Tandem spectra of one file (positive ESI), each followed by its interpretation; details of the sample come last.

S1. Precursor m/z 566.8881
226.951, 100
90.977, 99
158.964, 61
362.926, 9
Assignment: Likely inorganic or metal-containing ion. Confidence 0.80. Eluted at 1.0 min.

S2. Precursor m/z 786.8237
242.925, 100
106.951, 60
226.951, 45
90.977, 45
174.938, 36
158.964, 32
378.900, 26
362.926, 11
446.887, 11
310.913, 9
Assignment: Reads as salt cluster ion (C11H7O18F6Na9K+). Confidence 0.91. Eluted at 1.0 min.

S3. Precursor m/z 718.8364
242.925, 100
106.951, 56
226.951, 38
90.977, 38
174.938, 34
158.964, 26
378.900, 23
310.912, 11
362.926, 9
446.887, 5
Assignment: Reads as salt cluster ion (C10H10O20Na10K+). Confidence 0.83. Eluted at 1.0 min.

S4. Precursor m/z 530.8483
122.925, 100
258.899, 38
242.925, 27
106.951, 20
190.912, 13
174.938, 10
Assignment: Likely inorganic or metal-containing ion. Confidence 0.80. Eluted at 1.0 min.

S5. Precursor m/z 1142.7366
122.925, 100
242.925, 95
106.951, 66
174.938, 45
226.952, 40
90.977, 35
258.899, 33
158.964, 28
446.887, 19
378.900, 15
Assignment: Reads as salt cluster ion (C16H16O32Na15K2+). Confidence 0.82. Eluted at 1.0 min.

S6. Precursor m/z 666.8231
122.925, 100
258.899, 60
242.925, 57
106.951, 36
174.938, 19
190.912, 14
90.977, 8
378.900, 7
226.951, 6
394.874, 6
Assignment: Likely inorganic or metal-containing ion. Confidence 0.80. Eluted at 1.0 min.

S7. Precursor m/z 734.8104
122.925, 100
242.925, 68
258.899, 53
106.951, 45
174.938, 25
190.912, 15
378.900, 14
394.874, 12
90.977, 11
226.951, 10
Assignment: Reads as salt cluster ion (C10O10F15Na4K2+). Confidence 0.88. Eluted at 1.0 min.

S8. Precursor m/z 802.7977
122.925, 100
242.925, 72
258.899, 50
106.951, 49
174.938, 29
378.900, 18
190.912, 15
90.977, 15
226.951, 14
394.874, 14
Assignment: Reads as salt cluster ion (C11H7O18F6Na8K2+). Confidence 0.93. Eluted at 1.0 min.

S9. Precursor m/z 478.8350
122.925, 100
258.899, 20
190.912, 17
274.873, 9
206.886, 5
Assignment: Likely inorganic or metal-containing ion. Confidence 0.80. Eluted at 1.0 min.

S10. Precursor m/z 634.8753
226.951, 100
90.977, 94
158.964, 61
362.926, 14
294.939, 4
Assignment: Likely inorganic or metal-containing ion. Confidence 0.80. Eluted at 1.0 min.

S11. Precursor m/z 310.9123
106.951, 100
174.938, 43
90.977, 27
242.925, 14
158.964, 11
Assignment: Likely inorganic or metal-containing ion. Confidence 0.80. Eluted at 1.1 min.

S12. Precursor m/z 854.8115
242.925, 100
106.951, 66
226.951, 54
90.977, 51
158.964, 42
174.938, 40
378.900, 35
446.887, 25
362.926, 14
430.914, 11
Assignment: Reads as salt cluster ion (C12H12O24Na12K+). Confidence 0.93. Eluted at 1.1 min.

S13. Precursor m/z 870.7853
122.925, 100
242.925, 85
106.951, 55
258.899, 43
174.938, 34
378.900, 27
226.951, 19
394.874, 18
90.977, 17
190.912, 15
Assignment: Reads as salt cluster ion (C12O12F18Na5K2+). Confidence 0.83. Eluted at 1.1 min.

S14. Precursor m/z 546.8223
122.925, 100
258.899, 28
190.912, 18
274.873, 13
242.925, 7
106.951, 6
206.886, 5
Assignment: Likely inorganic or metal-containing ion. Confidence 0.80. Eluted at 1.1 min.

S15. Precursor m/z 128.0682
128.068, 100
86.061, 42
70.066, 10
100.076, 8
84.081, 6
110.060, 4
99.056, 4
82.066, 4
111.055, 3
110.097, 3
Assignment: By mass alone: 99.056 C4H7N2O+, 86.061 C4H8NO+. Eluted at 1.1 min.

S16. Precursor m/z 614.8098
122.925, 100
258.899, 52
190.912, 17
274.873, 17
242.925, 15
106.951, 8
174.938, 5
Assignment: Likely inorganic or metal-containing ion. Confidence 0.80. Eluted at 1.1 min.

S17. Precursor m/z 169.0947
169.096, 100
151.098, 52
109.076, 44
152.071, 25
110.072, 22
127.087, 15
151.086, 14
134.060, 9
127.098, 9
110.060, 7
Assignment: Ion formula C6H14N2NaO2+; adduct and structure open. Another ion of the same compound would help confirm this. Eluted at 1.1 min.

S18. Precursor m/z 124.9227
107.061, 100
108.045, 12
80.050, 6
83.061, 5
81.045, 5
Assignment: Unassigned. Eluted at 1.1 min.

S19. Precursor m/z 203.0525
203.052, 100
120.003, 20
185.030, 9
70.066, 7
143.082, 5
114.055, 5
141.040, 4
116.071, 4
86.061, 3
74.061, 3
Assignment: No annotation. Eluted at 1.1 min.

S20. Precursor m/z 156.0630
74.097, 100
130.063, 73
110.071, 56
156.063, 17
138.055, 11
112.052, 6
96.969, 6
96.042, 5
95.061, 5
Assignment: By mass alone: 110.071 C5H8N3+. Often a marker: 110.071 (histidine immonium); isomers are possible. Eluted at 1.1 min.

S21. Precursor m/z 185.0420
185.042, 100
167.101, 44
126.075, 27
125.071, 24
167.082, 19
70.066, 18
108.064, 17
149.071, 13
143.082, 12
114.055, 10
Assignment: Not annotated. Eluted at 1.1 min.

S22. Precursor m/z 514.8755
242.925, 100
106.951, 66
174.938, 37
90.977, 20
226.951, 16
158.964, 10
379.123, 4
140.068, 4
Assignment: Likely inorganic or metal-containing ion. Confidence 0.80. Eluted at 1.1 min.

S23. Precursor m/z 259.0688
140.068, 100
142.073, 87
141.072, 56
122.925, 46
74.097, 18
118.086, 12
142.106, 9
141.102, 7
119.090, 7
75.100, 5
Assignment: Ion formula probably C8H16KN2O5+. Another ion of the same compound would help confirm this. Much of the strong signal is not assigned to this ion. Eluted at 1.2 min.

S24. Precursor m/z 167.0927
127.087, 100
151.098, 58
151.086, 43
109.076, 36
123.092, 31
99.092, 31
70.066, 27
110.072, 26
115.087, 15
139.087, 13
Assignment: Ion formula probably C7H11N4O+. Confidence 0.51. Eluted at 1.2 min.
Peaks: 127.087: C6H11N2O+ (CN2 lost); 110.072: C5H8N3+ (C2H3NO lost); 109.076: C6H9N2+ (CH2N2O lost); 99.092: C5H11N2+ (C2N2O lost); 70.066: C4H8N+ (C3H3N3O lost)

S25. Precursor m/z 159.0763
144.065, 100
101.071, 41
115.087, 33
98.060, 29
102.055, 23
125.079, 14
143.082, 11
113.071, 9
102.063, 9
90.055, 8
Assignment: Ion formula C6H11N2O3+; adduct and structure open. Confidence 0.98. Eluted at 1.2 min.
Peaks: 115.087: C5H11N2O+ (CO2 lost); 113.071: C5H9N2O+ (CH2O2 lost); 102.055: C4H8NO2+ (C2H3NO lost); 101.071: C4H9N2O+ (C2H2O2 lost); 98.060: C5H8NO+ (CH3NO2 lost); 90.055: C3H8NO2+ (C3H3NO lost)

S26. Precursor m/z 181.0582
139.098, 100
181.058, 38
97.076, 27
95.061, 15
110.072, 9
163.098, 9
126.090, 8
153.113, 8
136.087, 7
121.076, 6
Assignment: Ion formula C6H10N2NaO3+; adduct and structure open. Another ion of the same compound would help confirm this. Eluted at 1.2 min.

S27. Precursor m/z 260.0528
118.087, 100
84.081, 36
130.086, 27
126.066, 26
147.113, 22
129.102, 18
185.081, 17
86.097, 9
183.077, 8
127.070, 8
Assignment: Ion formula probably C11H11NNaO5+. Another ion of the same compound would help confirm this. Much of the strong signal is not assigned to this ion. Eluted at 1.2 min.

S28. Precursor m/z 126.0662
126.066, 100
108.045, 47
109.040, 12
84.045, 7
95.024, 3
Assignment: Ion C5H8N3O+, likely [M+H]+ of C5H7N3O; structure open. Eluted at 1.2 min.

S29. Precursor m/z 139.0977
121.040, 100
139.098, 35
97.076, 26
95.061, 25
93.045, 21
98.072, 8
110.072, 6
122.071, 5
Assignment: Ion C6H11N4+, likely [M+H]+ of C6H10N4; structure open. Eluted at 1.2 min.

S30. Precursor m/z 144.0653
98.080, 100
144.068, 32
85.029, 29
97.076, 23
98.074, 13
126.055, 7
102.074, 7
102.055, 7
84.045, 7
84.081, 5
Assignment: Ion formula C6H10NO3+; adduct and structure open. This scan alone may not settle the call. Eluted at 1.2 min.

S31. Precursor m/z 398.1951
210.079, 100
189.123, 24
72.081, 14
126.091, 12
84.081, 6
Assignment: By mass alone: 126.091 C7H12NO+, 84.081 C5H10N+. Eluted at 1.2 min.

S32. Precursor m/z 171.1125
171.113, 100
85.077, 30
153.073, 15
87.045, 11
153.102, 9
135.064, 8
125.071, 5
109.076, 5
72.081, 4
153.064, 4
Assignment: Ion C8H15N2O2+, likely [M+H]+ of C8H14N2O2; structure open. Confidence 0.84. Eluted at 1.3 min.
Peaks: 171.113: precursor; 153.102: C8H13N2O+ (H2O lost); 125.071: C6H9N2O+ (C2H6O lost); 109.076: C6H9N2+ (C2H6O2 lost); 87.045: C4H7O2+ (C4H8N2 lost); 85.077: C4H9N2+ (C4H6O2 lost); 72.081: C4H10N+ (C4H5NO2 lost)
Structure candidates for C8H14N2O2 [M+H]+, most likely first: 4-(3,4-dihydro-2H-pyrrol-5-ylamino)butanoic acid, O=C(O)CCCNC1=NCCC1 0.13; other 0.87

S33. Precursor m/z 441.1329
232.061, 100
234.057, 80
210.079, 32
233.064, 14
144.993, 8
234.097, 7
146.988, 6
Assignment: Ion formula probably C14H30N2NaO8S2+. Confidence 0.86. Eluted at 1.3 min.
Peaks: 234.097: C9H16NO6+; 210.079: C7H16NO4S+; 144.993: C3H6NaO3S+

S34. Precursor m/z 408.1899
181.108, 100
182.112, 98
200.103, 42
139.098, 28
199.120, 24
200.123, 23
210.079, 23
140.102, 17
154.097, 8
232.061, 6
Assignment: By mass alone: 154.097 C7H12N3O+, 139.098 C6H11N4+. Eluted at 1.3 min.

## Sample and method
MS platform: Q Exactive
Run details: medium: modified maltose-yeast extract-malt extract agar; run type: medium control
Project: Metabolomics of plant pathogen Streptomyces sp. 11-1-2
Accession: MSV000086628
